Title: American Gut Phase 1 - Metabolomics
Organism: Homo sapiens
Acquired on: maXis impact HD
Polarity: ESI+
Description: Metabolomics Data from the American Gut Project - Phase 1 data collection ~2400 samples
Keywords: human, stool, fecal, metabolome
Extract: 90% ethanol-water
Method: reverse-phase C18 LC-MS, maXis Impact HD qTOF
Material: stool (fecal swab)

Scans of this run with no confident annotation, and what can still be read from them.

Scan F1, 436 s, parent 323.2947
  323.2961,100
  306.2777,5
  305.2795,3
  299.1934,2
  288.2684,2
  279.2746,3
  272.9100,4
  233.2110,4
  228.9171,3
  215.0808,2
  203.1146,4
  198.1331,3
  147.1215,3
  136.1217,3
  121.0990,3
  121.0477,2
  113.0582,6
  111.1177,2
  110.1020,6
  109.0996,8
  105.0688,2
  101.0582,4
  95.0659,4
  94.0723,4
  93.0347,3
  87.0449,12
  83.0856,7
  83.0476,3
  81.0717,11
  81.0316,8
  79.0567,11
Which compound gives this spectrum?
Composition C21H39O2+; not identified further. A better scan would help confirm this.

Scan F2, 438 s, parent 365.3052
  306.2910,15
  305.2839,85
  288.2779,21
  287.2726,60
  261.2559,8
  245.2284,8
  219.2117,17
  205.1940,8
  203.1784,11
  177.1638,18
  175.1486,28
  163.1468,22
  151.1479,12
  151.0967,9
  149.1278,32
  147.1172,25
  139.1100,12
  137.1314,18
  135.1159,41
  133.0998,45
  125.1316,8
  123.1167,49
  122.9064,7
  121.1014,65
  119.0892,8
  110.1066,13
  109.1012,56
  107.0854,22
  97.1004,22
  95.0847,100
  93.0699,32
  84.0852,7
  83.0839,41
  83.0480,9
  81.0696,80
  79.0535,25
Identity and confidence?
Composition C23H41O3+; not identified further. A better scan would help confirm this.
Assigned peaks: 305.2839 C21H37O+; 287.2726 C21H35+; 261.2559 C19H33+; 205.1940 C15H25+; 203.1784 C15H23+; 177.1638 C13H21+; 175.1486 C13H19+; 163.1468 C12H19+; 151.1479 C11H19+; 147.1172 C11H15+; 137.1314 C10H17+; 135.1159 C10H15+; 125.1316 C9H17+; 123.1167 C9H15+; 121.1014 C9H13+; 109.1012 C8H13+; 107.0854 C8H11+; 97.1004 C7H13+; 95.0847 C7H11+; 93.0699 C7H9+; 83.0480 C5H7O+; 81.0696 C6H9+; 79.0535 C6H7+

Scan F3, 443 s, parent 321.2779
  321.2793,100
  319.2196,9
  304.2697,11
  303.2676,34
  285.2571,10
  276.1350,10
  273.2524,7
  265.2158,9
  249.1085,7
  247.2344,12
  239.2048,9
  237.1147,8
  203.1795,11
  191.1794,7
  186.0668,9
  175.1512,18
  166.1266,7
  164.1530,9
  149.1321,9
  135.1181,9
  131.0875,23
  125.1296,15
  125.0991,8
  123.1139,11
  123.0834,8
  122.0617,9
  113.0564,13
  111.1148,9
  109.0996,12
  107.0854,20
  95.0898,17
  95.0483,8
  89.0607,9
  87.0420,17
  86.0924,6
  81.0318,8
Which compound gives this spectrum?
Composition C21H37O2+; not identified further.

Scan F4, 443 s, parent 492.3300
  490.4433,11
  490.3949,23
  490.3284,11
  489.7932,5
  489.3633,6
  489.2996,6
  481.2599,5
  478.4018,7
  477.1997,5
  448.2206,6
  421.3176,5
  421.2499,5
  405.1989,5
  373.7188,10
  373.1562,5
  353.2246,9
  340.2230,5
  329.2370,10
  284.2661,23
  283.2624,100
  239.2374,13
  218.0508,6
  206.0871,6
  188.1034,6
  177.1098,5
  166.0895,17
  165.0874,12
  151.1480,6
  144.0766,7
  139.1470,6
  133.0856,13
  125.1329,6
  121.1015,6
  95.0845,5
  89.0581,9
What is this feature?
Tentative composition C28H46NO6+. A better scan would help confirm this.
Assigned peaks: 283.2624 C18H35O2+; 239.2374 C16H31O+; 151.1480 C11H19+; 139.1470 C10H19+; 125.1329 C9H17+; 121.1015 C9H13+; 95.0845 C7H11+

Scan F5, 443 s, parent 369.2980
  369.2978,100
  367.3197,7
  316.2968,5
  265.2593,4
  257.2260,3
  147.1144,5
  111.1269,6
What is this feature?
Tentative composition C22H41O4+. A better scan would help confirm this.

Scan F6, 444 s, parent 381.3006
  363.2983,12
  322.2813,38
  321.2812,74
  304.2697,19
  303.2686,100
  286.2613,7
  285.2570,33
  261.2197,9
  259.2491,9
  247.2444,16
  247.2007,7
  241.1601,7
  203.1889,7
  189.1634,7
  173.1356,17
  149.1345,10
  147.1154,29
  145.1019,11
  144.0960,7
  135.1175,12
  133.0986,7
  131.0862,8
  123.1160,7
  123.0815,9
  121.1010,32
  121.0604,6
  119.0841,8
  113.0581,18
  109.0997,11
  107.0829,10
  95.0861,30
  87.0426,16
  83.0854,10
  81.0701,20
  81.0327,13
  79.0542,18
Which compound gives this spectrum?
Tentative composition C23H41O4+.
Possible structures for C23H40O4 [M+H]+ (probability): Persin, CCCCCC=CCC=CCCCCCCCC(=O)CC(O)COC(C)=O 16%; not listed 84%
Assigned peaks: 303.2686 C21H35O+; 285.2570 C21H33+; 261.2197 C18H29O+; 189.1634 C14H21+; 145.1019 C11H13+; 135.1175 C10H15+; 131.0862 C10H11+; 123.1160 C9H15+; 121.1010 C9H13+; 95.0861 C7H11+; 83.0854 C6H11+; 81.0701 C6H9+; 81.0327 C5H5O+; 79.0542 C6H7+

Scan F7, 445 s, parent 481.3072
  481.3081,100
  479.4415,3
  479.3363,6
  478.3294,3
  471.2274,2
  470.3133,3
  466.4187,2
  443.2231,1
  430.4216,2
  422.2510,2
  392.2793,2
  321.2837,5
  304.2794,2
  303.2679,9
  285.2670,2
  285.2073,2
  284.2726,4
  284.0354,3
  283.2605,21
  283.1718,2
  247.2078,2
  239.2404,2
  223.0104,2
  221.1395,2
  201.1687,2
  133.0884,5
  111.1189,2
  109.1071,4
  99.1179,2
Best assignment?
Tentative composition C29H46KO3+. Another ion of the same compound would help confirm this.

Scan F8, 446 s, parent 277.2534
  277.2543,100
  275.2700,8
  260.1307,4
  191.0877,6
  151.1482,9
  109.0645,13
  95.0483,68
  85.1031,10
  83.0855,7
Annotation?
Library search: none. Tentative formulas, best first: C19H33O+ 0.63. If C19H33O+: fragments: 151.1482 C11H19+, 109.0645 C7H9O+, 95.0483 C6H7O+, 83.0855 C6H11+.

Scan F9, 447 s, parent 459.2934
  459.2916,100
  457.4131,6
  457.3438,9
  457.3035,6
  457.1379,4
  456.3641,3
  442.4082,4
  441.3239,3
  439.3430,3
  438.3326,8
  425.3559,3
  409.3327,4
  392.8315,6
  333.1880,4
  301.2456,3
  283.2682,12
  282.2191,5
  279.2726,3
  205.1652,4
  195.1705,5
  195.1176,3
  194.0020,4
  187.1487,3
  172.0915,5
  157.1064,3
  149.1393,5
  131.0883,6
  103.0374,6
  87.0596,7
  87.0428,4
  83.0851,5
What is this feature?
Tentative composition C24H43O8+. A better scan would help confirm this.

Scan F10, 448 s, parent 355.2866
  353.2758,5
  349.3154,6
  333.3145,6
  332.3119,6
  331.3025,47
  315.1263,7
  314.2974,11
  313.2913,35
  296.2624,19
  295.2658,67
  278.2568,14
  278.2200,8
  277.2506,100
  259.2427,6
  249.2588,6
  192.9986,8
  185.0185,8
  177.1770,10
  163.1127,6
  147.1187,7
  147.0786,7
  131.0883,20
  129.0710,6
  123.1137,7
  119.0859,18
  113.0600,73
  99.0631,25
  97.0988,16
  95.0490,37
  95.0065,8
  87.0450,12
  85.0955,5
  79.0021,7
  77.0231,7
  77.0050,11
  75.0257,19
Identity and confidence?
Tentative composition C21H39O4+. A better scan would help confirm this.

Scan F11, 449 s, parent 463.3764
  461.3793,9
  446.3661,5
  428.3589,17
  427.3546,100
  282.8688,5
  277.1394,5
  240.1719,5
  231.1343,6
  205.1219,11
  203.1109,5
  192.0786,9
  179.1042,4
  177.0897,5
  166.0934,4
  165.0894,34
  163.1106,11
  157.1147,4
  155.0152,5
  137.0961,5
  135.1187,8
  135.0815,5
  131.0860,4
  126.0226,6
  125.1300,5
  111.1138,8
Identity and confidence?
Composition C29H51O4+; not identified further. A better scan would help confirm this.
Assigned peaks: 427.3546 C29H47O2+; 205.1219 C13H17O2+; 177.0897 C11H13O2+; 163.1106 C11H15O+; 137.0961 C9H13O+; 131.0860 C10H11+

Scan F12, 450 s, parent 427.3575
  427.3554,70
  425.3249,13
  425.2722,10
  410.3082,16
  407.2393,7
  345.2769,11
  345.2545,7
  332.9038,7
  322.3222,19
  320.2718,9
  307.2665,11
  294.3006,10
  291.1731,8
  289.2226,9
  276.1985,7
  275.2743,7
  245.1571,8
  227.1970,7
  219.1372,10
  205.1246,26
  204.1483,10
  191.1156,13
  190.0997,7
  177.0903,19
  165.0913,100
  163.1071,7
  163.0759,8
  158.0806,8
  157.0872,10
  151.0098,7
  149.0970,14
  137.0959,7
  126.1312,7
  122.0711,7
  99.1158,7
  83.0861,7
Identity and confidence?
Ion C29H47O2+, likely [M+H]+ of C29H46O2; structure open. Class: Prenol lipids.
Possible structures for C29H46O2 [M+H]+ (probability): CC(C)=CCCC(C)=CCCC(C)CCCC1(C)CCc2c(C)c(O)c(C)c(C)c2O1 37%; Cc1c(C)c2c(c(C)c1O)CCC(C)(CCCC(C)CC=CC(C)C=CCC(C)C)O2 8%; CC(C)=CCCC(C)CCCC(C)=CCCC1(C)CCc2c(C)c(O)c(C)c(C)c2O1 (in silico) 4%; not listed 51%
Assigned peaks: 427.3554 C29H47O2+ precursor; 345.2769 C23H37O2+; 275.2743 C20H35+; 219.1372 C14H19O2+; 177.0903 C11H13O2+; 165.0913 C10H13O2+; 163.0759 C10H11O2+; 137.0959 C9H13O+; 99.1158 C7H15+; 83.0861 C6H11+

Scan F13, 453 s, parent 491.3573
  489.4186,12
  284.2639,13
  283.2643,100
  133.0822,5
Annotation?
[M+H]+ of C26H50O8; a weak lead is CCCCCCCCCCCCCCCC(=O)OCCOCCOCCOCCOCC(=O)O or something close to it. A better scan would help confirm this.
Possible structures for C26H50O8 [M+H]+ (probability): CCCCCCCCCCCCCCCC(=O)OCCOCCOCCOCCOCC(=O)O 67%; not listed 33%
Assigned peaks: 283.2643 C18H35O2+

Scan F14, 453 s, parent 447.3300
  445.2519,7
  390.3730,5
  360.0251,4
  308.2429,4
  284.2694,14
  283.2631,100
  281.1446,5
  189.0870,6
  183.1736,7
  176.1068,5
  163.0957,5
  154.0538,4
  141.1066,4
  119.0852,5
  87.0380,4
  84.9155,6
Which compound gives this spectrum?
Ion C24H47O7+, likely [M+H]+ of C24H46O7; structure open.
Possible structures for C24H46O7 [M+H]+ (probability): 2-[2-[2-(2-hexadecanoyloxyethoxy)ethoxy]ethoxy]acetic acid, CCCCCCCCCCCCCCCC(=O)OCCOCCOCCOCC(=O)O 46%; CCCCCCCCCCCCCCCC(=O)OCCOCC(O)C1OCC(O)C1O 6%; not listed 48%
Assigned peaks: 283.2631 C18H35O2+; 183.1736 C12H23O+; 163.0957 C7H15O4+; 119.0852 C9H11+

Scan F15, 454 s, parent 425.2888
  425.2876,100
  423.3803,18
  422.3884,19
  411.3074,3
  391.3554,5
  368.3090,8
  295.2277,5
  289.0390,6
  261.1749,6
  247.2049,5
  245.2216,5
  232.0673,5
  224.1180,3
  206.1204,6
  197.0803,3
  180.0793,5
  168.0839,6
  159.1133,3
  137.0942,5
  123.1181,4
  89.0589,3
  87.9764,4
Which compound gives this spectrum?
Tentative composition C22H42NaO6+. A better scan would help confirm this.

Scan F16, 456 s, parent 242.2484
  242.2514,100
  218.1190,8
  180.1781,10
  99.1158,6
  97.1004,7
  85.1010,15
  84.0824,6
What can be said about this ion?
Tentative composition C15H32NO+.
Assigned peaks: 99.1158 C7H15+; 97.1004 C7H13+; 85.1010 C6H13+
